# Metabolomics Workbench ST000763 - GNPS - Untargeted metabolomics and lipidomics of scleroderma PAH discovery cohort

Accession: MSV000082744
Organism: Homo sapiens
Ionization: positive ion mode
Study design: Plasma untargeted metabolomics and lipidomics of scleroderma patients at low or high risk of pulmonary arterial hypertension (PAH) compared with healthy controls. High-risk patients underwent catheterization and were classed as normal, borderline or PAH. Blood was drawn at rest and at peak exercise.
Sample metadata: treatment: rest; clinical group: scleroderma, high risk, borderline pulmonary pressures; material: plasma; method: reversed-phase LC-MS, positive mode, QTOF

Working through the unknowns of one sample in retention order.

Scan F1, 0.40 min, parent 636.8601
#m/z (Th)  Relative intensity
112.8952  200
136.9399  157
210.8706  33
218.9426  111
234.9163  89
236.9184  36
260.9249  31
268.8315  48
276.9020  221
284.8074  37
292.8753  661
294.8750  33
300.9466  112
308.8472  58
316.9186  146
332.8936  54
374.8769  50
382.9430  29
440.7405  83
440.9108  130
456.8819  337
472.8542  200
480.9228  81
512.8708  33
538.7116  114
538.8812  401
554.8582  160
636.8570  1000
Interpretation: Likely inorganic or metal-containing ion. Estimated probability 0.80.

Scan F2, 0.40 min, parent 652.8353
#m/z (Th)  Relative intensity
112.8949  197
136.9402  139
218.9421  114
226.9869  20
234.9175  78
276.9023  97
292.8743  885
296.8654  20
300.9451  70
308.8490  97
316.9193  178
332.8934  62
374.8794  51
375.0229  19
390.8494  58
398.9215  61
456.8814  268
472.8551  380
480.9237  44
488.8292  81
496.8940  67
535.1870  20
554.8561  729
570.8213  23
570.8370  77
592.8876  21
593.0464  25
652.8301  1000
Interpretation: Likely inorganic or metal-containing ion. Estimated probability 0.80.

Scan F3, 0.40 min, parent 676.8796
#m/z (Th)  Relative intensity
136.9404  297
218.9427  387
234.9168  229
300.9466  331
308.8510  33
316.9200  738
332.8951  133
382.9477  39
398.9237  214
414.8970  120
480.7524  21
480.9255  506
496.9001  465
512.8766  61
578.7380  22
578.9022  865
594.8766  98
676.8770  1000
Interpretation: Likely inorganic or metal-containing ion. Estimated probability 0.80.

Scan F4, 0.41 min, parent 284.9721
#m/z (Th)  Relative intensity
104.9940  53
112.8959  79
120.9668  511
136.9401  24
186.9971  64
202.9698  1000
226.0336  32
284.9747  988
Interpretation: Likely inorganic or metal-containing ion. Estimated probability 0.80.

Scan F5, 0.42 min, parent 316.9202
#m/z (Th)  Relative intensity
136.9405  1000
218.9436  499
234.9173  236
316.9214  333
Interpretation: Probably not a sample metabolite as such: salt cluster ion, C4H9O8PNaK2+. Estimated probability 0.97.

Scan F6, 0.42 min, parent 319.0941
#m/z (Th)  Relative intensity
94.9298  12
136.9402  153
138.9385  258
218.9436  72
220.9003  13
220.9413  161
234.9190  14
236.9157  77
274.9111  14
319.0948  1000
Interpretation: Tentative composition C15H20KO5+. Another ion of the same compound would help confirm this.

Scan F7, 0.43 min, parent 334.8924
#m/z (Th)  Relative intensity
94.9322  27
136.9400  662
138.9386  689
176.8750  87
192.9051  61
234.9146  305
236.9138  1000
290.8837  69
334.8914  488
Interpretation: Likely inorganic or metal-containing ion. Estimated probability 0.80.

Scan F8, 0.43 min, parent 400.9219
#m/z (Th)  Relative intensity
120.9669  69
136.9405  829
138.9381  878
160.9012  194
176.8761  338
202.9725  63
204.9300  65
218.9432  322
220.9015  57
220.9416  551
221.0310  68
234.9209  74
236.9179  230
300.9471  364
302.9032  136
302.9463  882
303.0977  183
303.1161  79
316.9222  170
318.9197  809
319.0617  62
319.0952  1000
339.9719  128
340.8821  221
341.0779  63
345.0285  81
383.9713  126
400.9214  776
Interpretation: Likely inorganic or metal-containing ion. Estimated probability 0.80.

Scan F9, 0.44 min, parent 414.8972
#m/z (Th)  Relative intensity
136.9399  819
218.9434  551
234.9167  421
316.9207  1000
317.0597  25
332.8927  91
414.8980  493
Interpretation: Likely inorganic or metal-containing ion. Estimated probability 0.80.

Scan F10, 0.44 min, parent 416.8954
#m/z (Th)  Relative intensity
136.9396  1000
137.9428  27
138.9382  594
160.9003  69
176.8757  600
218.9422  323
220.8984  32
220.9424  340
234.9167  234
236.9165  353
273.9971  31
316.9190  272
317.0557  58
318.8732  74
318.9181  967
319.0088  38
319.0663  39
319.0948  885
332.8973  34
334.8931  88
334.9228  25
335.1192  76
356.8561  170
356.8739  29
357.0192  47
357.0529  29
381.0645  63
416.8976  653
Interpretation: Likely inorganic or metal-containing ion. Estimated probability 0.80.

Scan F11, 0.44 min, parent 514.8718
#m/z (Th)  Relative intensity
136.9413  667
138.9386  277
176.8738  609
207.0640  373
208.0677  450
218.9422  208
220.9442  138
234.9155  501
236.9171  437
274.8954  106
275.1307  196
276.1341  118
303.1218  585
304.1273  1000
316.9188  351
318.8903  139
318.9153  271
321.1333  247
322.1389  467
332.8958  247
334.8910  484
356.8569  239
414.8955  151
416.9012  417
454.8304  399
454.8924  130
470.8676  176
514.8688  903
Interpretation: Likely inorganic or metal-containing ion. A better scan would help confirm this. Estimated probability 0.71.

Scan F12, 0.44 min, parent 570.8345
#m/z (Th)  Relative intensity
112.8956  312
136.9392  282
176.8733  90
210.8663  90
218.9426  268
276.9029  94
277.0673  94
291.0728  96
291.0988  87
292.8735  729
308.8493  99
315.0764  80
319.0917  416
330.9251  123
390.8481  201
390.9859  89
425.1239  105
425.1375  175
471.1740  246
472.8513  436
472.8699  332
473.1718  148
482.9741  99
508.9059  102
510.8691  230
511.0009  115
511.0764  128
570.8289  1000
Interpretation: Likely inorganic or metal-containing ion. A better scan would help confirm this. Estimated probability 0.55.

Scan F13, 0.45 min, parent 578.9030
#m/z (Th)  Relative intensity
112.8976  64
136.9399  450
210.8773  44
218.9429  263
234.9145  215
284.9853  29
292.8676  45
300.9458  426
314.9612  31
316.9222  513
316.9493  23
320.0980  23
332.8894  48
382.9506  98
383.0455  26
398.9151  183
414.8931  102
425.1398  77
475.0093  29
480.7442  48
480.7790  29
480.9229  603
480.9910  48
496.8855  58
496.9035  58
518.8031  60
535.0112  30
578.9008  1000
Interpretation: Likely inorganic or metal-containing ion. Estimated probability 0.80.

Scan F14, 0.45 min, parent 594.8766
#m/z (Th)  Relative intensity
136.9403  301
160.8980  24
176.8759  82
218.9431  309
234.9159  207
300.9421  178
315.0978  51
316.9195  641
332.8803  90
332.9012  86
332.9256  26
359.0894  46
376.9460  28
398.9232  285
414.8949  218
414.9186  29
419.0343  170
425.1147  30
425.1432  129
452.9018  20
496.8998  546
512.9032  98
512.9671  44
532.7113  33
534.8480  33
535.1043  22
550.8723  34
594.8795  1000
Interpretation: Likely inorganic or metal-containing ion. Estimated probability 0.80.

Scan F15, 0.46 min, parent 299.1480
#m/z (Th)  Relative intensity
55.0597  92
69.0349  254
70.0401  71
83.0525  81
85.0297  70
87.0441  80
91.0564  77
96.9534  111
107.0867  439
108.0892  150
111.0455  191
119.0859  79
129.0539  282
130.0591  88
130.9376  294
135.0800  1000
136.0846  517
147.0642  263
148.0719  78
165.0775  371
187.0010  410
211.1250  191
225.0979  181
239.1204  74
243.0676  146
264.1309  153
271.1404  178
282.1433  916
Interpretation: Tentative composition C15H23O6+. Another ion of the same compound would help confirm this.

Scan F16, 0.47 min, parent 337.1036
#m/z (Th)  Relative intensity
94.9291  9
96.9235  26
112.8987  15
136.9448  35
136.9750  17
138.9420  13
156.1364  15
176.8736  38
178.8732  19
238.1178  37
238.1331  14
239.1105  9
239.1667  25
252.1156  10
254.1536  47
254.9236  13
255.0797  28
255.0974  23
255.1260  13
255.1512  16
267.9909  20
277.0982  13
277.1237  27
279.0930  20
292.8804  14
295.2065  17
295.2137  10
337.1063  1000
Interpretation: Tentative composition C18H18NaO5+. Another ion of the same compound would help confirm this.

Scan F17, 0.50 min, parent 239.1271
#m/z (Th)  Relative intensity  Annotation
51.0253  20
59.0525  115
77.0404  76
84.0820  23
105.0343  481  C7H5O+
117.0957  27
121.0971  26
123.0432  29
123.0821  29
127.0493  47
138.9405  21
152.0695  29
154.0889  21
155.0476  51
155.0842  44
157.1355  26
163.0757  1000  C10H11O2+ (loss of C3H8O2)
170.0813  49
179.0452  26
179.0652  28
179.1396  26
180.9795  32
197.0898  52
197.1040  58
207.0420  54
221.1593  37
Interpretation: C13H19O4+; most likely C13H18O4 as [M+H]+. No structure assigned. A better scan would help confirm this. Estimated probability 0.93.
Structure candidates for C13H18O4 [M+H]+, most likely first: 0.30 1-(2-hydroxypropoxy)propan-2-yl benzoate, CC(O)COCC(C)OC(=O)c1ccccc1; 0.11 3-(3-hydroxypropoxy)propyl benzoate, O=C(OCCCOCCCO)c1ccccc1; 0.05 2-(2-hydroxypropoxy)propyl benzoate, CC(O)COC(C)COC(=O)c1ccccc1; 0.05 1-(1-hydroxypropan-2-yloxy)propan-2-yl benzoate, CC(CO)OCC(C)OC(=O)c1ccccc1; 0.03 2-(1-hydroxypropan-2-yloxy)propyl benzoate, CC(CO)OC(C)COC(=O)c1ccccc1; 0.46 something else

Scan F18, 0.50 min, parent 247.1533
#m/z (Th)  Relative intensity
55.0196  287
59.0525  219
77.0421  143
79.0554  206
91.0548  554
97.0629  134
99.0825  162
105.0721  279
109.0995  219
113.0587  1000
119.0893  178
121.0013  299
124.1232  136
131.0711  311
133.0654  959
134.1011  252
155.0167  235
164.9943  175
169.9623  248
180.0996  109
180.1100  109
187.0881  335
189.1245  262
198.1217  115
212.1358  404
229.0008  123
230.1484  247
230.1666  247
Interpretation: Ion formula C12H23O5+; adduct and structure open. A better scan would help confirm this.

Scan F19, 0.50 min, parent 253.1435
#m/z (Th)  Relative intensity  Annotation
67.0552  30
71.0536  69
83.0484  54  C5H7O+
91.0562  148
105.0712  86
107.0860  376  C8H11+
117.0766  64
119.0865  359  C9H11+
127.0873  33
133.0662  201
135.0808  957  C9H11O+
137.0975  56
151.0697  55
151.0847  82
157.1032  37
169.1166  91
170.0875  39
178.0974  30
195.0967  93
195.1381  52  C12H19O2+ (loss of C2H2O2)
195.1460  41
217.1583  33
218.1271  33
223.1154  83
235.1331  45  C14H19O3+ (loss of H2O)
235.1691  159
235.2009  45
253.1447  1000  C14H21O4+ precursor
Interpretation: Tentative composition C14H21O4+. This spectrum alone may not be enough to confirm it. Estimated probability 0.62.
